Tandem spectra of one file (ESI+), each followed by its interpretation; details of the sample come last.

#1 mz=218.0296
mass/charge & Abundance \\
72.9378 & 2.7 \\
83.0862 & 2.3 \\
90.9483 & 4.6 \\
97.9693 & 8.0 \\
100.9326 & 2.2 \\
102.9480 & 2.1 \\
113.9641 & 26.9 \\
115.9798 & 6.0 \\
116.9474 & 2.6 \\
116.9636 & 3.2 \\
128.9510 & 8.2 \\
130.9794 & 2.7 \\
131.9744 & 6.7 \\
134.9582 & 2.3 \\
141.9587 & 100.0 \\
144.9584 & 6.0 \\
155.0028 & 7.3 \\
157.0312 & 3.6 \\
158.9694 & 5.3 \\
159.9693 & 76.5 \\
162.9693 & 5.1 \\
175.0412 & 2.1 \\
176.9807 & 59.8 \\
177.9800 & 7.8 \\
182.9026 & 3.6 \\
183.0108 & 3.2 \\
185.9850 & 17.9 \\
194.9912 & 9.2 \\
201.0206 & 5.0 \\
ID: Reads as inorganic or metal-containing ion. Confidence 0.80. Retention time: 4.3 min.

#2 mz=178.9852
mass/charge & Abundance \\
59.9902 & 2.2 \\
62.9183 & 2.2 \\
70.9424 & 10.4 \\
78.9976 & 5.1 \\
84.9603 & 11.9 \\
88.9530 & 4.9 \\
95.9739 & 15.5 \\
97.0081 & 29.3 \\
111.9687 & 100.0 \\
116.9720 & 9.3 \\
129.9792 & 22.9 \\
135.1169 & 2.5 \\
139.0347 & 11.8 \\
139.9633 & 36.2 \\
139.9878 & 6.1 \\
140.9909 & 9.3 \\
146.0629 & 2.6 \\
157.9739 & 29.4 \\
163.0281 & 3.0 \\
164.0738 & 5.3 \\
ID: Reads as inorganic or metal-containing ion. Confidence 0.80. Retention time: 5.5 min.

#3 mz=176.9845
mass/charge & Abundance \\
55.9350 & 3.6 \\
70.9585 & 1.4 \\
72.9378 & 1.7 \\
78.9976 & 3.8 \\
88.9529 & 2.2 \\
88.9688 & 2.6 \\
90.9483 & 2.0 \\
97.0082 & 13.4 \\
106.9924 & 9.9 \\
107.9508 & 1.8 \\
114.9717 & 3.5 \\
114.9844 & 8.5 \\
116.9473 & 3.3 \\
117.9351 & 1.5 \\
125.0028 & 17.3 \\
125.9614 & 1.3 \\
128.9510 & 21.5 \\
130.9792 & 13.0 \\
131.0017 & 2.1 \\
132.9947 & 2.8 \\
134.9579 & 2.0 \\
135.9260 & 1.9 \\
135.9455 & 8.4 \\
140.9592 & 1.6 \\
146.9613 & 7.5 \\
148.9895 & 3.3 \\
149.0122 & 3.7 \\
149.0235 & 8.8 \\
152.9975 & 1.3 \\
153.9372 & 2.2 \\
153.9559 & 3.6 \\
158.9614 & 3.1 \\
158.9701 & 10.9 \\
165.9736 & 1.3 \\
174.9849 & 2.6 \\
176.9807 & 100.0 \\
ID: Reads as inorganic or metal-containing ion. Confidence 0.65. Retention time: 4.7 min.

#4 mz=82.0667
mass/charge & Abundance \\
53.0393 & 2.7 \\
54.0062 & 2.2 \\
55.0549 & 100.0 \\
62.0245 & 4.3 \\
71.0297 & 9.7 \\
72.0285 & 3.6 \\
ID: Mass differences fit HCN to 55.0549. Fragments with one fitting formula: 55.0549 C4H7+. Retention time: 5.3 min.

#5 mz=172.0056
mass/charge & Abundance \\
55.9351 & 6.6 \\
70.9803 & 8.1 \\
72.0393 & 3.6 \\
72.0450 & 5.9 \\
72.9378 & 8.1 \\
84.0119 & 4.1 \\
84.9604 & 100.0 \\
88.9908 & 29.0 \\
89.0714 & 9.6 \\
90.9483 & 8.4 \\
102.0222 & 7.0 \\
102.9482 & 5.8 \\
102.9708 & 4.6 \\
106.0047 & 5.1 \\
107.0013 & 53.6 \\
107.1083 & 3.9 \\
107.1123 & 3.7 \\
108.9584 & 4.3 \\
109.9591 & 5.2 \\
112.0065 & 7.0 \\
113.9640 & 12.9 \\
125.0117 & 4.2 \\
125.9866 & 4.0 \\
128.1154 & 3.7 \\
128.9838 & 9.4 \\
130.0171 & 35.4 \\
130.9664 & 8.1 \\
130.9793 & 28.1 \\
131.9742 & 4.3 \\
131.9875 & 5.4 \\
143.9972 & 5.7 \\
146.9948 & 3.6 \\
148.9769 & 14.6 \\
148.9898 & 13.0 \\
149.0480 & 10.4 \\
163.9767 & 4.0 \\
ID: Unknown. Retention time: 4.9 min.

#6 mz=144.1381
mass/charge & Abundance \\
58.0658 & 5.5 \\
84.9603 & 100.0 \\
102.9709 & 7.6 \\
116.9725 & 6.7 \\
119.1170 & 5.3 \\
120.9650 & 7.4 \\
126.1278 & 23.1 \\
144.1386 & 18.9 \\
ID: C8H18NO+; most likely C8H17NO as [M+H]+. No structure assigned. Some main peaks are unassigned, so the spectrum may be mixed. Retention time: 5.5 min.

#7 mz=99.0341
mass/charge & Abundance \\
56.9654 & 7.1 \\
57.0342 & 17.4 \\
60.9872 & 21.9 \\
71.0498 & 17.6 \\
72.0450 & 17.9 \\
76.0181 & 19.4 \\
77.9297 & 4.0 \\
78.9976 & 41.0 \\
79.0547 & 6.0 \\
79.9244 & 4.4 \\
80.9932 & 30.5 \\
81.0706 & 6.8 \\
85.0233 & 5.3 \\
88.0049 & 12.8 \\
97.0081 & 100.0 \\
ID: Fragments with one fitting formula: 57.0342 C3H5O+. Retention time: 4.4 min.

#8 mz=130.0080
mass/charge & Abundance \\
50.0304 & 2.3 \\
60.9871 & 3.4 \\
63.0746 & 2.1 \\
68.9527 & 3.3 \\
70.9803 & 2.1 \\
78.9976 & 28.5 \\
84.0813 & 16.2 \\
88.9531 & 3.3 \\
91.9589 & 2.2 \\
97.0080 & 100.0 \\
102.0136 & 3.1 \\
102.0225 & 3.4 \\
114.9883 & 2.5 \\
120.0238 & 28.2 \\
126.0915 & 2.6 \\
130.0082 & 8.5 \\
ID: Probably not a sample metabolite as such: aluminium adduct ion, AlC3H5NO3+. Confidence 0.52. Retention time: 4.2 min.

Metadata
Mass spectrometer: Q Exactive
Run type: blank
Method: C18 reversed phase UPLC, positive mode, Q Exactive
Project: Massive Cotton pos gutcontent faeces
Repository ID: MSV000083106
